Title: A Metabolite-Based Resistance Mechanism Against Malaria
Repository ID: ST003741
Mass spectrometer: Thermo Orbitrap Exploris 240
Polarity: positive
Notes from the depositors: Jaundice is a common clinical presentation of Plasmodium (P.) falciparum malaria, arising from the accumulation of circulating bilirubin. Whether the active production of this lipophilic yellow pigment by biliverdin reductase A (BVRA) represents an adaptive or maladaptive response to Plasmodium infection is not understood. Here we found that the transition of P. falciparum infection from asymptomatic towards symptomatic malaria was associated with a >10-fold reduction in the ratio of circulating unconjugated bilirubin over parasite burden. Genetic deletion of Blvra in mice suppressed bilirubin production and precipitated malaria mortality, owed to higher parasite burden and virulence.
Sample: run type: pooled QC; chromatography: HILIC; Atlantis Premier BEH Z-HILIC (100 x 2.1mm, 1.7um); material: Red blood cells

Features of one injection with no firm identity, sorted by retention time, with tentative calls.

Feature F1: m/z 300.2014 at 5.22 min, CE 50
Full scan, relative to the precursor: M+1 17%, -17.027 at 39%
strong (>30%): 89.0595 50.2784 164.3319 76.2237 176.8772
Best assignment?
The ion is C12H30NO7+. This ion alone may not settle the call. Some main peaks are unassigned, so the spectrum may be mixed.

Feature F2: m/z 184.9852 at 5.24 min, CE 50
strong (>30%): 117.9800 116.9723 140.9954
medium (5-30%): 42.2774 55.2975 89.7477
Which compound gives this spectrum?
Likely inorganic or metal-containing ion. This scan alone may not settle the call.

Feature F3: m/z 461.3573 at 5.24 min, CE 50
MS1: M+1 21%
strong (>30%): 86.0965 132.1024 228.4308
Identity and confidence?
The ion is C24H49N2O6+. This scan alone may not settle the call.
Peak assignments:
132.1024 = C6H14NO2+
86.0965 = C5H12N+

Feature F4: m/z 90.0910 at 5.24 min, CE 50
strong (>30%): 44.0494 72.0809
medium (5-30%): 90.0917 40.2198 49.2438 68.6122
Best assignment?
Likely formula C4H11NO ([M+H]+, ion C4H12NO+). Class: Organonitrogen compounds. The spectrum may be mixed.
Peak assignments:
90.0917 = C4H12NO+ (precursor)
72.0809 = C4H10N+ (H2O lost)
44.0494 = C2H6N+ (C2H6O lost)
Chance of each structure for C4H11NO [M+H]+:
Dimethylethanolamine, CN(C)CCO: 0.38
2-(ethylamino)ethanol, CCNCCO: 0.12
3-(methylamino)propan-1-ol, CNCCCO: 0.04
something else: 0.46

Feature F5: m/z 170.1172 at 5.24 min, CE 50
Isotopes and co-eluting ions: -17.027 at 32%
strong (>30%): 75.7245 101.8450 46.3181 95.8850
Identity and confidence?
The ion is C9H16NO2+. This scan alone may not settle the call. Some main peaks are unassigned, so the spectrum may be mixed.

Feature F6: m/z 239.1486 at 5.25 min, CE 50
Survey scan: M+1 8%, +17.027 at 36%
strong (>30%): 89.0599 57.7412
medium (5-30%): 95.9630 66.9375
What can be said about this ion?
Tentatively pentaethylene glycol, OCCOCCOCCOCCOCCO (C10H22O6, [M+H]+).
Peak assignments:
89.0599 = C4H9O2+ (C6H14O4 lost)
Chance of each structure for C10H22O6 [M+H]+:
pentaethylene glycol, OCCOCCOCCOCCOCCO: 0.52
something else: 0.48

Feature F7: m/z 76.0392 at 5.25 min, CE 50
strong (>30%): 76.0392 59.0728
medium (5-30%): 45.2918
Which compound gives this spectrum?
The ion is C2H6NO2+. This scan alone may not settle the call.

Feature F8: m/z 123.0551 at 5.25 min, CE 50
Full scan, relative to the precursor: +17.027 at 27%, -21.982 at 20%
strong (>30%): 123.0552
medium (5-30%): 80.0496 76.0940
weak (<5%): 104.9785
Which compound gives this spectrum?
Likely formula C6H6N2O ([M+H]+, ion C6H7N2O+).
Peak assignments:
123.0552 = C6H7N2O+ (precursor)
80.0496 = C5H6N+ (HNCO lost)
Chance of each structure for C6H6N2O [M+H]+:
Nicotinamide, NC(=O)c1cccnc1: 0.43
Isonicotinamide, NC(=O)c1ccncc1: 0.09
4H-pyrrolo[1,2-e][1,2,5]oxadiazine, C1=NOc2cccn2C1: 0.05
something else: 0.43

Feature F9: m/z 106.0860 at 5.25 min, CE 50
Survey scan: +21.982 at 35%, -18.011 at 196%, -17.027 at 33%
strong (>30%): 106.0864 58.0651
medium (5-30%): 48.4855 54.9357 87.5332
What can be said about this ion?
The ion is C4H12NO2+. This scan alone may not settle the call.

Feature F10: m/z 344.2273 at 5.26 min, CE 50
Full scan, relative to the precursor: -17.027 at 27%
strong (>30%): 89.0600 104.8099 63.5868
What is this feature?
Ion formula probably C14H34NO8+. This scan alone may not settle the call. Some main peaks are unassigned, so the spectrum may be mixed.

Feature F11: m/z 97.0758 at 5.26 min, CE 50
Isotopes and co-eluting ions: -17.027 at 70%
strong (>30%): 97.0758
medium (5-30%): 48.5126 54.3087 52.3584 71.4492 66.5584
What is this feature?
The ion is C5H9N2+. This scan alone may not settle the call.

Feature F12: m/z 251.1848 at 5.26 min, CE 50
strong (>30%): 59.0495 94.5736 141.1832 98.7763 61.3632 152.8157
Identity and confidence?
Ion formula probably C12H27O5+. Some main peaks are unassigned, so the spectrum may be mixed.

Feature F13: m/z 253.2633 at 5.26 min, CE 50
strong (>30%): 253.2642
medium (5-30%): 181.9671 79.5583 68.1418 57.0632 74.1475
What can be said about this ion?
Ion formula probably C16H33N2+. This scan alone may not settle the call. Some main peaks are unassigned, so the spectrum may be mixed.

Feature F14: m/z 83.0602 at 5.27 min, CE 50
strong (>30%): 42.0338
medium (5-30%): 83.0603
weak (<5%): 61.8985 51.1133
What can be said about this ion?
The ion is C4H7N2+. This scan alone may not settle the call.
Peak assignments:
83.0603 = C4H7N2+ (precursor)
42.0338 = C2H4N+ (C2H3N lost)

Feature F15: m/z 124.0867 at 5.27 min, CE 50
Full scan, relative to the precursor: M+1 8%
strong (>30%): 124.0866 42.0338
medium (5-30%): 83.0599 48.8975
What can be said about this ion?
Likely formula C6H9N3 ([M+H]+, ion C6H10N3+).
Peak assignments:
124.0866 = C6H10N3+ (precursor)
83.0599 = C4H7N2+ (C2H3N lost)
42.0338 = C2H4N+ (C4H6N2 lost)
Chance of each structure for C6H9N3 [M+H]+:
3,3'-Iminobispropanenitrile, N#CCCNCCC#N: 0.37
2,5-dimethylpyrimidin-4-amine, Cc1ncc(C)c(N)n1: 0.14
something else: 0.49

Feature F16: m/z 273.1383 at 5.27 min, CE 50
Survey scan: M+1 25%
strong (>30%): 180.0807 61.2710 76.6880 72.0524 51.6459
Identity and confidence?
The ion is C19H17N2+. This scan alone may not settle the call. Some main peaks are unassigned, so the spectrum may be mixed.
